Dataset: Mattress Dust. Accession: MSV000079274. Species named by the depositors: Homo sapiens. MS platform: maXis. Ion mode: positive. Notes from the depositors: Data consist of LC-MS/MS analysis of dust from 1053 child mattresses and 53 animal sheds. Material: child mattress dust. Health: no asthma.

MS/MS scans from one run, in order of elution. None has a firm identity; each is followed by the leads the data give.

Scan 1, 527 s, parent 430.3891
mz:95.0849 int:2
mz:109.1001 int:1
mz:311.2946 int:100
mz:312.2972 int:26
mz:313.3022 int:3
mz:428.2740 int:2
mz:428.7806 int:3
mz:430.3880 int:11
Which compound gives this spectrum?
[M]+ of C25H52NO4; a weak lead is bis(2-hydroxyethyl)-methyl-(2-octadecanoyloxyethyl)azanium, CCCCCCCCCCCCCCCCCC(=O)OCC[N+](C)(CCO)CCO or something close to it. (p = 0.62).
Candidates, with the chance of each: bis(2-hydroxyethyl)-methyl-(2-octadecanoyloxyethyl)azanium, CCCCCCCCCCCCCCCCCC(=O)OCC[N+](C)(CCO)CCO as [M]+: 0.62; 2-(2-prop-2-enoxyethoxy)ethyl octadecanoate, C=CCOCCOCCOC(=O)CCCCCCCCCCCCCCCCC as [M+NH4]+: 0.04; 2-[2-[2-(methylamino)ethoxy]ethoxy]ethyl octadecanoate, CCCCCCCCCCCCCCCCCC(=O)OCCOCCOCCNC as [M+H]+: 0.03; not listed: 0.31
Peaks: 311.2946: C20H39O2+; 430.3880: precursor

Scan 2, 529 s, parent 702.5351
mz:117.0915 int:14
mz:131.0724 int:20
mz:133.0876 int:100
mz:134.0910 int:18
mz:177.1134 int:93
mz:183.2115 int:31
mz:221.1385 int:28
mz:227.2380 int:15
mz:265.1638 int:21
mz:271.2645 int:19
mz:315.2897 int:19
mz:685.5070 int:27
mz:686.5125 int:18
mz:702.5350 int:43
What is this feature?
Ion formula probably C35H76NO12+. Likely class: Organooxygen compounds. (p = 0.81).
Peaks: 117.0915: C6H13O2+; 183.2115: C13H27+; 221.1385: C10H21O5+; 227.2380: C15H31O+; 265.1638: C12H25O6+; 271.2645: C17H35O2+; 315.2897: C19H39O3+; 685.5070: C35H73O12+; 686.5125: C34H72NO12+; 702.5350: precursor

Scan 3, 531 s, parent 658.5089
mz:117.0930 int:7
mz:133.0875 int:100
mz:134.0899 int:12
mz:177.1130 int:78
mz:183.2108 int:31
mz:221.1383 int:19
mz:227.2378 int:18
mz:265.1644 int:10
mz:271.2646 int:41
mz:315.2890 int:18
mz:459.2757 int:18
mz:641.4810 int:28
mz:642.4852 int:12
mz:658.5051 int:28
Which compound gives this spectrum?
[M+NH4]+ of C33H68O11; a weak lead is C13-Alcohol-10-ethoxylate, CCCCCCCCCCCCCOCCOCCOCCOCCOCCOCCOCCOCCOCCOCCO or something close to it. Likely class: Organooxygen compounds. (p = 0.52).
Candidates for C33H68O11 [M+NH4]+, with the chance of each: C13-Alcohol-10-ethoxylate, CCCCCCCCCCCCCOCCOCCOCCOCCOCCOCCOCCOCCOCCOCCO: 0.41; CC(C)CCCCCCCCCCOCCOCCOCCOCCOCCOCCOCCOCCOCCOCCO: 0.04; not listed: 0.55
Peaks: 183.2108: C13H27+; 221.1383: C10H21O5+; 227.2378: C15H31O+; 265.1644: C12H25O6+; 271.2646: C17H35O2+; 315.2890: C19H39O3+; 459.2757: C20H43O11+; 641.4810: C33H69O11+; 658.5051: precursor

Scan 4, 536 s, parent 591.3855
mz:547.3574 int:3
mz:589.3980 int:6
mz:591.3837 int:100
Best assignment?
Ion formula C29H60KO9+; adduct and structure open. Another ion of the same compound would help confirm this.

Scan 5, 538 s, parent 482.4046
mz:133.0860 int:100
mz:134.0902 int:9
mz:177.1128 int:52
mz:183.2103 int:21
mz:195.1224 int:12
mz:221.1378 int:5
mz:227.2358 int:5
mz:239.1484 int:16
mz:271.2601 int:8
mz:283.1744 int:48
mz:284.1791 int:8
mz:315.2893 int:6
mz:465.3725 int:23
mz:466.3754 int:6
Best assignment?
Ion C25H56NO7+, likely [M+NH4]+ of C25H52O7; structure open. (p = 0.86).
Candidates for C25H52O7 [M+NH4]+, with the chance of each: CCCCCCCCCCCCCOCCOCCOCCOCCOCCOCCO: 0.24; CCCCCCCCCCCC(C)OCCOCCOCCOCCOCCOCCO (in silico): 0.08; not listed: 0.68
Peaks: 183.2103: C13H27+; 195.1224: C8H19O5+; 227.2358: C15H31O+; 239.1484: C10H23O6+; 283.1744: C12H27O7+

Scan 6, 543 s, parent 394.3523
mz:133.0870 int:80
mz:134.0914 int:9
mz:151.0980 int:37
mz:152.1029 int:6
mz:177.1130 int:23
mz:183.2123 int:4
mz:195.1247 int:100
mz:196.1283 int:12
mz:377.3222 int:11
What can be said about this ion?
Ion C21H48NO5+, likely [M+NH4]+ of C21H44O5; structure open. Likely class: Organooxygen compounds. (p = 0.95).
Candidates for C21H44O5 [M+NH4]+, with the chance of each: 2-[2-[2-(2-tridecoxyethoxy)ethoxy]ethoxy]ethanol, CCCCCCCCCCCCCOCCOCCOCCOCCO: 0.43; 2-[2-[2-(2-tridecan-7-yloxyethoxy)ethoxy]ethoxy]ethanol, CCCCCCC(CCCCCC)OCCOCCOCCOCCO: 0.03; CCCCCCCCCCCC(C)OCCOCCOCCOCCO (in silico): 0.03; not listed: 0.51
Peaks: 151.0980: C6H15O4+; 377.3222: C21H45O5+

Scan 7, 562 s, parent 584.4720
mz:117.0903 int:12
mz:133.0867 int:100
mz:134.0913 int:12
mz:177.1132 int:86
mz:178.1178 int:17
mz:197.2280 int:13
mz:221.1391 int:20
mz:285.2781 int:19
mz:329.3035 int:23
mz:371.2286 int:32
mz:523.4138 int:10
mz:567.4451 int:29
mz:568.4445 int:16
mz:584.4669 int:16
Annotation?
[M+NH4]+ of C30H62O9; a weak lead is CCCCCCCCCCCCCCOCCOCCOCCOCCOCCOCCOCCOCCO or something close to it. Likely class: Organooxygen compounds. (p = 0.52).
Candidates for C30H62O9 [M+NH4]+, with the chance of each: CCCCCCCCCCCCCCOCCOCCOCCOCCOCCOCCOCCOCCO: 0.52; not listed: 0.48
Peaks: 117.0903: C6H13O2+; 197.2280: C14H29+; 221.1391: C10H21O5+; 285.2781: C18H37O2+; 371.2286: C16H35O9+; 567.4451: C30H63O9+; 568.4445: C29H62NO9+; 584.4669: precursor

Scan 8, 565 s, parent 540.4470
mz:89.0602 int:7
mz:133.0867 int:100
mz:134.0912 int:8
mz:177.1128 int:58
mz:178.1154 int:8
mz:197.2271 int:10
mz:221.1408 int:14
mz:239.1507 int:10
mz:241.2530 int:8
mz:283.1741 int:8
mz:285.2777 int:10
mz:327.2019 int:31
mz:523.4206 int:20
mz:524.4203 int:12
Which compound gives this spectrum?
Ion C28H62NO8+, likely [M+NH4]+ of C28H58O8; structure open. Likely class: Organooxygen compounds. A better scan would help confirm this. (p = 0.85).
Candidates for C28H58O8 [M+NH4]+, with the chance of each: CCCCCCCCCCCCCCOCCOCCOCCOCCOCCOCCOCCO: 0.36; not listed: 0.64
Peaks: 197.2271: C14H29+; 239.1507: C10H23O6+; 241.2530: C16H33O+; 283.1741: C12H27O7+; 285.2777: C18H37O2+; 327.2019: C14H31O8+; 523.4206: C28H59O8+; 524.4203: C27H58NO8+
